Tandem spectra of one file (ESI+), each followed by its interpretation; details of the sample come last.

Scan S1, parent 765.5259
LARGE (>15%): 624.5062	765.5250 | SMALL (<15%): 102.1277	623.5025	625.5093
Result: The ion is C43H75NO8P+. The selected precursor is its M+1 isotope peak. tR 7.1 min. Collision energy 21.

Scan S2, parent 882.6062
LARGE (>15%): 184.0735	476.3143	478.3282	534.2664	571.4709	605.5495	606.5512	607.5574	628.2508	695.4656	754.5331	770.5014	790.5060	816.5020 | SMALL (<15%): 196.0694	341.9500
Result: The ion is C45H89NO13P+. Class: Glycerophospholipids. Another ion of the same compound would help confirm this. tR 7.1 min. Collision energy 21.
Peak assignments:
- 184.0735 C5H15NO4P+
- 476.3143 C24H47NO6P+
- 478.3282 C24H49NO6P+
- 534.2664 C21H45NO12P+
- 605.5495 C39H73O4+

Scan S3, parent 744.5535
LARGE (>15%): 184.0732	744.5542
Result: Likely formula C41H78NO8P ([M+H]+, ion C41H79NO8P+). Class: Glycerophospholipids. tR 7.1 min. Collision energy 21.
Peak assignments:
- 184.0732 C5H15NO4P+
- 744.5542 precursor

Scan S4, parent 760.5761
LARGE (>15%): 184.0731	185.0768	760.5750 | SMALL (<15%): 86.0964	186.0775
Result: Probably PC 34:2, C42H80NO8P, as [M+H]+. The selected precursor is its M+2 isotope peak. tR 7.1 min. Collision energy 21.

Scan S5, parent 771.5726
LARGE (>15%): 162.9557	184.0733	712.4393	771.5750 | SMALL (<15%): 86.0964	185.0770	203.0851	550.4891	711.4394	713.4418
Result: Best ion formula, uncertain: C43H81NO8P+. The spectrum may be mixed. tR 7.1 min. Collision energy 21.

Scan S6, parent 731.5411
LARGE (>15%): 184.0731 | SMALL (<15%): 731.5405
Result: The ion is C40H77NO8P+. Class: Glycerophospholipids. The selected precursor is its M+1 isotope peak. tR 7.1 min. Collision energy 21.

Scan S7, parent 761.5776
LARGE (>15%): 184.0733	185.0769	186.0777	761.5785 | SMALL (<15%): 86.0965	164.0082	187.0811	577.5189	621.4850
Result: Best ion formula, uncertain: C41H82N2O8P+. Another ion of the same compound would help confirm this. tR 7.1 min. Collision energy 21.
Peak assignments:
- 184.0733 C5H15NO4P+
- 577.5189 C37H69O4+
- 621.4850 C34H70O7P+
- 761.5785 precursor

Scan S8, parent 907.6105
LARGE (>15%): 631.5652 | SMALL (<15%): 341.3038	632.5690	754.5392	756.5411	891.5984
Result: Probably PI 38:3, C47H85O13P, as [M+NH4]+. The selected precursor is its M+1 isotope peak. tR 7.1 min. Collision energy 21.

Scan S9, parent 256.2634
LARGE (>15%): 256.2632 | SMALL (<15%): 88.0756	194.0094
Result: The ion is C16H34NO+. Possibly formed in the source. tR 7.1 min. Collision energy 21.

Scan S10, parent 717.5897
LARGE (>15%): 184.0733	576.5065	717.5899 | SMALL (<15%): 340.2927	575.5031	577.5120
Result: The ion is C40H82N2O6P+. The spectrum may be mixed. tR 7.2 min. Collision energy 21.

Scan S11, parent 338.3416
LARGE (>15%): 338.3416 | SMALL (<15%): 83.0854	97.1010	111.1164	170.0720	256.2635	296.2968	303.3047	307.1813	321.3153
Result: Likely formula C22H43NO ([M+H]+, ion C22H44NO+). tR 7.2 min. Collision energy 21.
Peak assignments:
- 83.0854 C6H11+
- 97.1010 C7H13+
- 111.1164 C8H15+
- 256.2635 C16H34NO+ (loss of C6H10)
- 303.3047 C22H39+ (loss of H2O + NH3)
- 321.3153 C22H41O+ (loss of NH3)
- 338.3416 precursor
Ranked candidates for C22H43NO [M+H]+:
- N-cyclohexylhexadecanamide, CCCCCCCCCCCCCCCC(=O)NC1CCCCC1: 0.11
- something else: 0.89

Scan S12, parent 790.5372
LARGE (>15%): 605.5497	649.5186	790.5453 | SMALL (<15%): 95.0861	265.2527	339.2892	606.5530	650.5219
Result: Precursor loses C2H8NO4P to 649.5186. Formula: undetermined. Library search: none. The spectrum may be mixed. tR 7.2 min. Collision energy 21.

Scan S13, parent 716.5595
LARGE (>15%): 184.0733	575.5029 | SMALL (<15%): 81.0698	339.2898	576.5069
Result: Likely formula C40H78NO7P ([M+H]+, ion C40H79NO7P+). Class: Glycerophospholipids. This scan alone may not settle the call. The spectrum may be mixed. tR 7.2 min. Collision energy 21.
Peak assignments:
- 184.0733 C5H15NO4P+
- 575.5029 C37H67O4+

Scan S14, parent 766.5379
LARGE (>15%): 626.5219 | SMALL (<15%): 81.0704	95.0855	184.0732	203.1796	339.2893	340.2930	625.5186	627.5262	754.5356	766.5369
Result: The ion is C43H77NO8P+. tR 7.2 min. Collision energy 21.

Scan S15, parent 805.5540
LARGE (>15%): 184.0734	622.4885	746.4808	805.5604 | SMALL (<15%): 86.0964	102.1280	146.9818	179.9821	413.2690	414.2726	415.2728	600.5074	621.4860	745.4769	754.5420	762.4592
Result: The ion is C44H80NNaO8P+. Class: Glycerophospholipids. The selected precursor is its M+1 isotope peak. tR 7.2 min. Collision energy 21.

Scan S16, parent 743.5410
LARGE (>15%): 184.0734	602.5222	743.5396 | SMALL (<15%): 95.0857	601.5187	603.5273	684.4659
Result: The ion is C41H77NO8P+. The selected precursor is its M+1 isotope peak. tR 7.2 min. Collision energy 21.

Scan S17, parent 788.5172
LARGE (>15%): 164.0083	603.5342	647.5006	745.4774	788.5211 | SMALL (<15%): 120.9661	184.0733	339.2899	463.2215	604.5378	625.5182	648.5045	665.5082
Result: Best ion formula, uncertain: C43H76NNaO8P+. Class: Glycerophospholipids. tR 7.2 min. Collision energy 21.
Peak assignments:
- 164.0083 C2H8NNaO4P+
- 339.2899 C21H39O3+
- 603.5342 C39H71O4+
- 647.5006 C41H68NaO4+
- 745.4774 C41H71NaO8P+ (loss of C2H5N)
- 788.5211 precursor

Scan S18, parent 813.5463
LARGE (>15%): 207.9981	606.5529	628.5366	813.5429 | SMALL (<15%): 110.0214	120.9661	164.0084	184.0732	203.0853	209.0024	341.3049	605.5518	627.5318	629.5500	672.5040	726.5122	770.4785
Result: Probably PS 38:4, C44H78NO10P, as [M+H]+. The selected precursor is its M+1 isotope peak. tR 7.2 min. Collision energy 21.

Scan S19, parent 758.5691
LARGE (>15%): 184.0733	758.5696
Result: Likely formula C42H80NO8P ([M+H]+, ion C42H81NO8P+). Class: Glycerophospholipids. tR 7.3 min. Collision energy 21.
Peak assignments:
- 184.0733 C5H15NO4P+
- 758.5696 precursor

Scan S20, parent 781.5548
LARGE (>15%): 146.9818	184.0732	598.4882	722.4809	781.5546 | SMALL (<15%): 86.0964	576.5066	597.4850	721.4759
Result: The ion is C42H80NNaO8P+. The selected precursor is its M+1 isotope peak. tR 7.3 min. Collision energy 21.

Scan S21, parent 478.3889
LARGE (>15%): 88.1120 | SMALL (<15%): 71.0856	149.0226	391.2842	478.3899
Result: Best ion formula, uncertain: C29H52NO4+. tR 7.3 min. Collision energy 21.
Peak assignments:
- 71.0856 C5H11+
- 88.1120 C5H14N+
- 478.3899 precursor

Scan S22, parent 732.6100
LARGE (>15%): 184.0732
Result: The ion is C41H84N2O6P+. Class: Sphingolipids. The selected precursor is its M+1 isotope peak. The spectrum may be mixed. tR 7.3 min. Collision energy 21.

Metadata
Organism: Homo sapiens; human cytomegalovirus
Instrument: Thermo Orbitrap Exploris 240
Strain: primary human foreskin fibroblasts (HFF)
Time: 72 hours post infection
Treatment: HCMV infection with vehicle (water)
Method: positive mode, reversed phase C18
Material: cultured primary fibroblast cells
Sample metadata: dna synthesis inhibtor: H20 Time
Title: Measuring PC lipids in HCMV infected fibroblasts treated with phosphonoacetic acid (PAA).
